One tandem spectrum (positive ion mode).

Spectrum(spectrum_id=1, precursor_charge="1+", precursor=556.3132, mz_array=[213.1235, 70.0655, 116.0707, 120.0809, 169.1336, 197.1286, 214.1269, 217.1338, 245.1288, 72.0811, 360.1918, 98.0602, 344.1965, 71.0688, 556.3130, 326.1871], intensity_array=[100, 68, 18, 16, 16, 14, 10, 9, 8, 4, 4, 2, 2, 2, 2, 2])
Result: Best ion formula, uncertain: C29H42N5O6+. Another ion of the same compound would help confirm this. tR 156 s.
Peak assignments: 556.3130 precursor; 245.1288 C14H17N2O2+; 217.1338 C13H17N2O+; 213.1235 C10H17N2O3+; 197.1286 C10H17N2O2+; 169.1336 C9H17N2O+; 120.0809 C8H10N+; 116.0707 C5H10NO2+; 72.0811 C4H10N+; 70.0655 C4H8N+

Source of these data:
Source: Homo sapiens
Acquired on: Q Exactive
Material: human milk
